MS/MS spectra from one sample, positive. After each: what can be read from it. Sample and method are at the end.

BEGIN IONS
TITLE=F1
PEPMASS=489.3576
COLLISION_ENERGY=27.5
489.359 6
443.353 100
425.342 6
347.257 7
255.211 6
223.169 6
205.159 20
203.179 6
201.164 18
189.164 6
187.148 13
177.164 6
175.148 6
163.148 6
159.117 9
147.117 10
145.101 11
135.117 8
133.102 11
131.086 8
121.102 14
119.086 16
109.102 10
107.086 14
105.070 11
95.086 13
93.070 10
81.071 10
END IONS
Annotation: [M+H]+ of C30H48O5; a weak lead is Asiatic Acid, CC1CCC2(C(=O)O)CCC3(C)C(=CCC4C5(C)CC(O)C(O)C(C)(CO)C5CCC43C)C2C1C or something close to it.
Peak formulas, by exact mass: 489.359 C30H49O5+ (precursor); 443.353 C29H47O3+; 425.342 C29H45O2+; 255.211 C19H27+; 223.169 C14H23O2+; 205.159 C14H21O+; 203.179 C15H23+; 201.164 C15H21+; 189.164 C14H21+; 187.148 C14H19+; 177.164 C13H21+; 175.148 C13H19+; 163.148 C12H19+; 159.117 C12H15+; 147.117 C11H15+; 145.101 C11H13+; 135.117 C10H15+; 133.102 C10H13+; 131.086 C10H11+; 121.102 C9H13+; 119.086 C9H11+; 109.102 C8H13+; 107.086 C8H11+; 105.070 C8H9+; 95.086 C7H11+; 93.070 C7H9+; 81.071 C6H9+
Ranked candidates for C30H48O5 [M+H]+: 28% Asiatic Acid, CC1CCC2(C(=O)O)CCC3(C)C(=CCC4C5(C)CC(O)C(O)C(C)(CO)C5CCC43C)C2C1C; 22% bayogenin, CC1(C)CCC2(C(=O)O)CCC3(C)C(=CCC4C5(C)CC(O)C(O)C(C)(CO)C5CCC43C)C2C1; 17% euscaphic acid, CC1CCC2(C(=O)O)CCC3(C)C(=CCC4C5(C)CC(O)C(O)C(C)(C)C5CCC43C)C2C1(C)O; 4% CC1C(O)CC2(C(=O)O)CCC3(C)C(=CCC4C5(C)CC(O)C(O)C(C)(C)C5CCC43C)C2C1C; 29% other

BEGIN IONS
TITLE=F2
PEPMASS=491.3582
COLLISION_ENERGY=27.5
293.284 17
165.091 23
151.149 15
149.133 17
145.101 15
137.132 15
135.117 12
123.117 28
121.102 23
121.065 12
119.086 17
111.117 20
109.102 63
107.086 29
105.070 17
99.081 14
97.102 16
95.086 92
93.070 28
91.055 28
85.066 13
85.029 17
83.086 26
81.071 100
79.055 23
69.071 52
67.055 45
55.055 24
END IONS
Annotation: By mass alone: 165.091 C10H13O2+, 151.149 C11H19+, 149.133 C11H17+, 145.101 C11H13+, 137.132 C10H17+, 135.117 C10H15+, 123.117 C9H15+, 121.102 C9H13+, 121.065 C8H9O+, 119.086 C9H11+, 111.117 C8H15+, 109.102 C8H13+, 107.086 C8H11+, 105.070 C8H9+, 97.102 C7H13+, 95.086 C7H11+, 93.070 C7H9+, 91.055 C7H7+, 83.086 C6H11+, 79.055 C6H7+. No formula scored well. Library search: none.

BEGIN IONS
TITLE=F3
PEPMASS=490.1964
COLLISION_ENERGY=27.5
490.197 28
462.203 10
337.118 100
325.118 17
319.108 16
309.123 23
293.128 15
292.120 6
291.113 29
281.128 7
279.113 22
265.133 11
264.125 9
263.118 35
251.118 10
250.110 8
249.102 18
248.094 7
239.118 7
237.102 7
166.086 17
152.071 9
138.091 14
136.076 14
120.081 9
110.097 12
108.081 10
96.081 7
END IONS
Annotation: By mass alone: 152.071 C8H10NO2+, 138.091 C8H12NO+, 136.076 C8H10NO+, 120.081 C8H10N+, 110.097 C7H12N+, 108.081 C7H10N+, 96.081 C6H10N+. No formula scored well. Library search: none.

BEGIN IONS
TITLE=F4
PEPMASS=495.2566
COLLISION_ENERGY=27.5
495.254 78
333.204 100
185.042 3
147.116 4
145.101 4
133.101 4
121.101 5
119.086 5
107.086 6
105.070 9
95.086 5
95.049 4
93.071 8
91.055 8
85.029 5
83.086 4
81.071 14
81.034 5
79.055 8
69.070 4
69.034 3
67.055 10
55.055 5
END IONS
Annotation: Neutral losses: C6H10O5 to 333.204. By mass alone: 119.086 C9H11+, 107.086 C8H11+, 105.070 C8H9+, 95.086 C7H11+. No formula scored well. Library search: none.

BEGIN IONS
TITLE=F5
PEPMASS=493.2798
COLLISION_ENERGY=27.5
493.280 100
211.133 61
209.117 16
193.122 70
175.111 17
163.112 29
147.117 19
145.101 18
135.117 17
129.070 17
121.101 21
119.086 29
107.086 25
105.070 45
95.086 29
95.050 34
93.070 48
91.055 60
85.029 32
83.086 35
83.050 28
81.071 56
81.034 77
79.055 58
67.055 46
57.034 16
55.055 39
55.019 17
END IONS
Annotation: Best ion formula, uncertain: C27H41O8+.
Peak formulas, by exact mass: 493.280 C27H41O8+ (precursor); 211.133 C12H19O3+; 209.117 C12H17O3+; 193.122 C12H17O2+; 175.111 C12H15O+; 163.112 C11H15O+; 147.117 C11H15+; 145.101 C11H13+; 135.117 C10H15+; 129.070 C10H9+; 121.101 C9H13+; 119.086 C9H11+; 107.086 C8H11+; 105.070 C8H9+; 95.086 C7H11+; 95.050 C6H7O+; 93.070 C7H9+; 91.055 C7H7+; 85.029 C4H5O2+; 83.086 C6H11+; 83.050 C5H7O+; 81.071 C6H9+; 81.034 C5H5O+; 79.055 C6H7+; 67.055 C5H7+; 57.034 C3H5O+; 55.055 C4H7+; 55.019 C3H3O+

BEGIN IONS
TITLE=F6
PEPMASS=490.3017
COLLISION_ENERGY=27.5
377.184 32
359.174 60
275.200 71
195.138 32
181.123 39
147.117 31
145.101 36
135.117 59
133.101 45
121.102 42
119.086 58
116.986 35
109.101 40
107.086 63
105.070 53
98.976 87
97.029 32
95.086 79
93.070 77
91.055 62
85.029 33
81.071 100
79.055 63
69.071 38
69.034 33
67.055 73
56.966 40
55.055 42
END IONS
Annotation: Best ion formula, uncertain: C24H44NO9+.
Peak formulas, by exact mass: 195.138 C12H19O2+; 181.123 C11H17O2+; 147.117 C11H15+; 145.101 C11H13+; 135.117 C10H15+; 133.101 C10H13+; 121.102 C9H13+; 119.086 C9H11+; 109.101 C8H13+; 107.086 C8H11+; 105.070 C8H9+; 97.029 C5H5O2+; 95.086 C7H11+; 93.070 C7H9+; 91.055 C7H7+; 85.029 C4H5O2+; 81.071 C6H9+; 79.055 C6H7+; 69.071 C5H9+; 69.034 C4H5O+; 67.055 C5H7+; 55.055 C4H7+

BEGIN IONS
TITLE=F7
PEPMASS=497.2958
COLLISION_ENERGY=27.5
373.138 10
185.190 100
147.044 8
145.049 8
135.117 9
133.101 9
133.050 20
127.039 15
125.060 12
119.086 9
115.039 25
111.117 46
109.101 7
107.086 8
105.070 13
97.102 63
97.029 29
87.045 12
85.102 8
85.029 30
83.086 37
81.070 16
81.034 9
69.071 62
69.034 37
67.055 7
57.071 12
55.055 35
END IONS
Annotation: By mass alone: 135.117 C10H15+, 133.101 C10H13+, 133.050 C5H9O4+, 127.039 C6H7O3+, 125.060 C7H9O2+, 119.086 C9H11+, 115.039 C5H7O3+, 111.117 C8H15+, 109.101 C8H13+, 107.086 C8H11+, 105.070 C8H9+, 97.102 C7H13+, 97.029 C5H5O2+, 81.070 C6H9+, 81.034 C5H5O+. No formula scored well. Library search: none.

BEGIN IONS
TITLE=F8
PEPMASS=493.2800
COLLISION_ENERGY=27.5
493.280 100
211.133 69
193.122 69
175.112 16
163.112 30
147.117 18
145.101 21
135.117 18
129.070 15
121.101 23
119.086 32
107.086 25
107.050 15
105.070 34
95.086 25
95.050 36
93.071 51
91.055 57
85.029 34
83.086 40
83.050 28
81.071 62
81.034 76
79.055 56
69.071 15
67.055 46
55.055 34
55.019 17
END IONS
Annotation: Best ion formula, uncertain: C27H41O8+.
Peak formulas, by exact mass: 493.280 C27H41O8+ (precursor); 211.133 C12H19O3+; 193.122 C12H17O2+; 175.112 C12H15O+; 163.112 C11H15O+; 147.117 C11H15+; 145.101 C11H13+; 135.117 C10H15+; 129.070 C10H9+; 121.101 C9H13+; 119.086 C9H11+; 107.086 C8H11+; 107.050 C7H7O+; 105.070 C8H9+; 95.086 C7H11+; 95.050 C6H7O+; 93.071 C7H9+; 91.055 C7H7+; 85.029 C4H5O2+; 83.086 C6H11+; 83.050 C5H7O+; 81.071 C6H9+; 81.034 C5H5O+; 79.055 C6H7+; 69.071 C5H9+; 67.055 C5H7+; 55.055 C4H7+; 55.019 C3H3O+

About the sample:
Source given for the study: Punica granatum
MS platform: Q Exactive
Data set: Reference metabolome of Punica granatum, several tissues, redundant spectra removed
